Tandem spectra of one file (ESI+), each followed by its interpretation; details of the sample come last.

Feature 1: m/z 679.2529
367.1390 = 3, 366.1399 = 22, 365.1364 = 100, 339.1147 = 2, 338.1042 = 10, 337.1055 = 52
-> Ranked ion formulas (unconfirmed): C40H39O10+ (100% of fragment height). Retention time: 2.3 min.

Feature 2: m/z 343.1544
215.0229 = 10, 164.0794 = 7, 163.0744 = 100 [C10H11O2+], 149.0590 = 5 [C9H9O2+], 105.0335 = 92 [C7H5O+]
-> Tentatively Di(propylene glycol) dibenzoate, CC(COCC(C)OC(=O)c1ccccc1)OC(=O)c1ccccc1 (C20H22O5, [M+H]+). Likely class: Benzene and substituted derivatives. Retention time: 0.7 min.
Chance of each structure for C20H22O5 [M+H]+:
  Di(propylene glycol) dibenzoate, CC(COCC(C)OC(=O)c1ccccc1)OC(=O)c1ccccc1 0.51
  3-(3-benzoyloxypropoxy)propyl benzoate, O=C(OCCCOCCCOC(=O)c1ccccc1)c1ccccc1 0.22
  2-(2-benzoyloxypropoxy)propyl benzoate, CC(COC(=O)c1ccccc1)OCC(C)OC(=O)c1ccccc1 0.12
  3-(2-benzoyloxypropoxy)propyl benzoate, CC(COCCCOC(=O)c1ccccc1)OC(=O)c1ccccc1 0.11
  other 0.04

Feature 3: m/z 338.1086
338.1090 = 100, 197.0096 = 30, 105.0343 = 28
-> Best ion formula, uncertain: C18H18NaO5+. What was isolated is the M+1 isotope of that ion. Retention time: 2.1 min.

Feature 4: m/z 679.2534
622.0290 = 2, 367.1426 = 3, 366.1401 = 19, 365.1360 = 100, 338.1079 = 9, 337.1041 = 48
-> Ranked ion formulas (unconfirmed): C40H39O10+ (94% of fragment height). Retention time: 0.1 min.

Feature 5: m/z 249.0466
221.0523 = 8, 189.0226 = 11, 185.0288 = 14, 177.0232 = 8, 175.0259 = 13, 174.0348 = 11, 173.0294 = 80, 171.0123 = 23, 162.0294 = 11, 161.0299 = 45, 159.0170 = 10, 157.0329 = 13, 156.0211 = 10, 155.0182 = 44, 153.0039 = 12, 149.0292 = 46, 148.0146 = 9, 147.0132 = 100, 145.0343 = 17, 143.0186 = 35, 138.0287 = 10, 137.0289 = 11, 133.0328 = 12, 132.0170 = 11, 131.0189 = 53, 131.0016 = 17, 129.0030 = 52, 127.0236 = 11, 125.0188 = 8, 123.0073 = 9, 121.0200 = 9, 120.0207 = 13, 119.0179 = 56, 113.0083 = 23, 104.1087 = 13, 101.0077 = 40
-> Mass differences fit CH2O2 + H2O to 185.0288. Retention time: 0.2 min.

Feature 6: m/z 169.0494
154.0256 = 5, 141.0536 = 41 [C7H9O3+ loss of CO], 126.0305 = 38, 124.0161 = 5, 112.0119 = 8, 111.0467 = 4, 111.0078 = 100 [C5H3O3+ loss of C3H6O], 102.9727 = 5, 84.9616 = 8, 68.9963 = 5 [C3HO2+]
-> Tentatively 2,6-Dimethoxyquinone, COC1=CC(=O)C=C(OC)C1=O (C8H8O4, [M+H]+). Likely class: Organooxygen compounds. Retention time: 1.7 min.
Chance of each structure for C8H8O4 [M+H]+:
  2,6-Dimethoxyquinone, COC1=CC(=O)C=C(OC)C1=O 0.60
  2,5-Dimethoxy-1,4-benzoquinone, COC1=CC(=O)C(OC)=CC1=O 0.14
  4,5-dimethoxycyclohexa-3,5-diene-1,2-dione, COC1=CC(=O)C(=O)C=C1OC 0.05
  3,5-dimethoxycyclohexa-3,5-diene-1,2-dione, COC1=CC(=O)C(=O)C(OC)=C1 0.04
  other 0.17

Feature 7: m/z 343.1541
183.0995 = 14, 164.0796 = 12, 163.0754 = 100 [C10H11O2+], 149.0567 = 4, 106.0370 = 9, 105.0343 = 95 [C7H5O+]
-> Tentatively Di(propylene glycol) dibenzoate, CC(COCC(C)OC(=O)c1ccccc1)OC(=O)c1ccccc1 (C20H22O5, [M+H]+). Retention time: 1.2 min.
Chance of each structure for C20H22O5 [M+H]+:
  Di(propylene glycol) dibenzoate, CC(COCC(C)OC(=O)c1ccccc1)OC(=O)c1ccccc1 0.60
  2-(2-benzoyloxypropoxy)propyl benzoate, CC(COC(=O)c1ccccc1)OCC(C)OC(=O)c1ccccc1 0.11
  3-(3-benzoyloxypropoxy)propyl benzoate, O=C(OCCCOCCCOC(=O)c1ccccc1)c1ccccc1 0.10
  2-(1-benzoyloxypropan-2-yloxy)propyl benzoate, CC(COC(=O)c1ccccc1)OC(C)COC(=O)c1ccccc1 0.09
  other 0.10

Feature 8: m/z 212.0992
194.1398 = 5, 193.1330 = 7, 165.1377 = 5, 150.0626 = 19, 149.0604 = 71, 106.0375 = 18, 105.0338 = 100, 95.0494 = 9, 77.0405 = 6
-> Tentatively 2-(2-Hydroxyethoxy)ethyl benzoate, O=C(OCCOCCO)c1ccccc1 (C11H14O4, [M+H]+). What was isolated is the M+1 isotope of that ion. Retention time: 2.2 min.

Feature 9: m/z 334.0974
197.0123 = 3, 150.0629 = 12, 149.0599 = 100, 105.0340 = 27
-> Unknown. Retention time: 2.0 min.

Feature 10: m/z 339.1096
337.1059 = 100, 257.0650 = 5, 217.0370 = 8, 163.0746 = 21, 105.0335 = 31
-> Tentatively Diethylene glycol dibenzoate, O=C(OCCOCCOC(=O)c1ccccc1)c1ccccc1 (C18H18O5, [M+Na]+). What was isolated is the M+2 isotope of that ion. Retention time: 1.8 min.

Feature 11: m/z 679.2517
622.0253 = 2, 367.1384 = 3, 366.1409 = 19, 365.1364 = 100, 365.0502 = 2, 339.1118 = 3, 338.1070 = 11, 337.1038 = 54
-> Ranked ion formulas (unconfirmed): C40H39O10+ (95% of fragment height). Retention time: 0.7 min.

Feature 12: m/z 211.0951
150.0651 = 5, 149.0599 = 50 [C9H9O2+ loss of C2H6O2], 106.0391 = 3, 105.0339 = 100 [C7H5O+ benzoyl], 95.0490 = 13 [C6H7O+], 84.9613 = 3, 77.0392 = 3
-> Likely 2-(2-Hydroxyethoxy)ethyl benzoate, O=C(OCCOCCO)c1ccccc1 (C11H14O4, [M+H]+). Likely class: Benzene and substituted derivatives. Retention time: 0.6 min.
Chance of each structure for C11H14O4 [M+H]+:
  2-(2-Hydroxyethoxy)ethyl benzoate, O=C(OCCOCCO)c1ccccc1 0.75
  other 0.25

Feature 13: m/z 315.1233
150.0628 = 10, 149.0592 = 100 [C9H9O2+], 123.1167 = 4, 106.0370 = 2, 105.0340 = 32 [C7H5O+], 102.0915 = 9
-> Tentatively Diethylene glycol dibenzoate, O=C(OCCOCCOC(=O)c1ccccc1)c1ccccc1 (C18H18O5, [M+H]+). Retention time: 2.4 min.
Chance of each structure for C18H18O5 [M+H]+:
  Diethylene glycol dibenzoate, O=C(OCCOCCOC(=O)c1ccccc1)c1ccccc1 0.56
  other 0.44

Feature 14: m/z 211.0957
150.0651 = 5, 149.0599 = 69 [C9H9O2+ loss of C2H6O2], 106.0383 = 8, 105.0341 = 100 [C7H5O+ benzoyl], 95.0495 = 15 [C6H7O+], 84.9611 = 4, 77.0408 = 7
-> Likely 2-(2-Hydroxyethoxy)ethyl benzoate, O=C(OCCOCCO)c1ccccc1 (C11H14O4, [M+H]+). Likely class: Benzene and substituted derivatives. Retention time: 1.6 min.
Chance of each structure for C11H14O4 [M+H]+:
  2-(2-Hydroxyethoxy)ethyl benzoate, O=C(OCCOCCO)c1ccccc1 0.75
  other 0.25

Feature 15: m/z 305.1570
305.1569 = 100 [C12H26NaO7+ (precursor)], 138.0631 = 1, 137.0600 = 11 [C8H9O2+], 105.0349 = 1 [C7H5O+]
-> Likely Hexaethylene glycol, OCCOCCOCCOCCOCCOCCO (C12H26O7, [M+Na]+). Another ion of the same compound would help confirm this. Retention time: 2.1 min.

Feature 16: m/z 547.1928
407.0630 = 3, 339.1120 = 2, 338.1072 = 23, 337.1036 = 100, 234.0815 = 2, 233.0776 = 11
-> Ranked ion formulas (unconfirmed): C26H31N2O11+ (96% of fragment height). Retention time: 1.1 min.

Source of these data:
Organism: Homo sapiens
MS platform: maXis
Preparation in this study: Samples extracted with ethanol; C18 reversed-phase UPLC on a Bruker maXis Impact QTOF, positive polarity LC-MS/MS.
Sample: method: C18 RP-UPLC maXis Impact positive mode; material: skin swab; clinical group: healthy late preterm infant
